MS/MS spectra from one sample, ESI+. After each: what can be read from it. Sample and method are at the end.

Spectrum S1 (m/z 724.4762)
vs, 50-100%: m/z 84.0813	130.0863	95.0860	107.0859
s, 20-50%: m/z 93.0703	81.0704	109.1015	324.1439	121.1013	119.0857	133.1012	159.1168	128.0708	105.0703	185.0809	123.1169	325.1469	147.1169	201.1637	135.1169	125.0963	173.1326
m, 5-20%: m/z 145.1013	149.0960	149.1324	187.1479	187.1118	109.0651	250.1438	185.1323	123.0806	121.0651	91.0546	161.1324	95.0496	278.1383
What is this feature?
By mass alone: 173.1326 C13H17+, 161.1324 C12H17+, 159.1168 C12H15+, 149.1324 C11H17+, 149.0960 C10H13O+, 147.1169 C11H15+, 145.1013 C11H13+, 135.1169 C10H15+, 133.1012 C10H13+, 130.0863 C6H12NO2+, 128.0708 C6H10NO2+, 125.0963 C8H13O+, 123.1169 C9H15+, 123.0806 C8H11O+, 121.1013 C9H13+, 121.0651 C8H9O+, 119.0857 C9H11+, 109.1015 C8H13+, 109.0651 C7H9O+, 107.0859 C8H11+, 105.0703 C8H9+, 95.0860 C7H11+, 95.0496 C6H7O+, 93.0703 C7H9+, 91.0546 C7H7+, 84.0813 C5H10N+, 81.0704 C6H9+. Commonly read as 91.0546 (benzyl or tropylium), 84.0813 (lysine or pipecolate immonium), though other structures fit. Tentative formulas, best first: C36H71NO11P+ (100% of fragment height). Eluted at 665 s.

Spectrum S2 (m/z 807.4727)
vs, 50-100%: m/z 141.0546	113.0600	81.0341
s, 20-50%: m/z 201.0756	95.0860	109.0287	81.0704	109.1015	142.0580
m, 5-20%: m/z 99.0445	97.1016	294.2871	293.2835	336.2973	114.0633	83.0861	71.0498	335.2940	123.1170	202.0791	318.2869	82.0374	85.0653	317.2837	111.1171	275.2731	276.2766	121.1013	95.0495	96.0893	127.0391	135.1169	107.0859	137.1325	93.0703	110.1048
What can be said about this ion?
By mass alone: 141.0546 C7H9O3+, 137.1325 C10H17+, 135.1169 C10H15+, 127.0391 C6H7O3+, 123.1170 C9H15+, 121.1013 C9H13+, 113.0600 C6H9O2+, 111.1171 C8H15+, 109.1015 C8H13+, 109.0287 C6H5O2+, 107.0859 C8H11+, 99.0445 C5H7O2+, 97.1016 C7H13+, 95.0860 C7H11+, 95.0495 C6H7O+, 93.0703 C7H9+, 85.0653 C5H9O+, 83.0861 C6H11+, 81.0704 C6H9+, 81.0341 C5H5O+. Eluted at 667 s.

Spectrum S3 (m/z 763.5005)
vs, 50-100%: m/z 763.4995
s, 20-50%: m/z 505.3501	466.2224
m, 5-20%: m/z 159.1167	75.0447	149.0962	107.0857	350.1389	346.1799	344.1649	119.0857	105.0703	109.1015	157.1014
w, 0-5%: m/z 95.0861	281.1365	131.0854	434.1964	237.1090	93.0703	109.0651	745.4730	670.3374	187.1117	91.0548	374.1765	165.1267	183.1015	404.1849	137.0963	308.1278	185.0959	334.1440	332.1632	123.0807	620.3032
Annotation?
By mass alone: 159.1167 C12H15+, 157.1014 C12H13+, 149.0962 C10H13O+, 137.0963 C9H13O+, 131.0854 C10H11+, 123.0807 C8H11O+, 119.0857 C9H11+, 109.1015 C8H13+, 109.0651 C7H9O+, 107.0857 C8H11+, 105.0703 C8H9+, 95.0861 C7H11+, 93.0703 C7H9+, 91.0548 C7H7+. Eluted at 668 s.

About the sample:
Organism: Streptomyces sp. 11-1-2
Mass spectrometer: Q Exactive
Study design: Streptomyces sp. 11-1-2, a potato scab pathogen, was cultured on two nutrient-rich agar media to profile its specialized metabolites, including the phytotoxins nigericin and geldanamycin. Extracts from strain cultures were compared with medium-only controls.
Strain: 11-1-2
Time: 14 days
Material: agar culture ethyl acetate extract
Genotype: wild type
Medium: yeast extract-malt extract-starch agar
Project: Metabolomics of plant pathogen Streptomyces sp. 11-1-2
Tags: Streptomyces, Phytotoxin, Plant pathogen, metabolomics
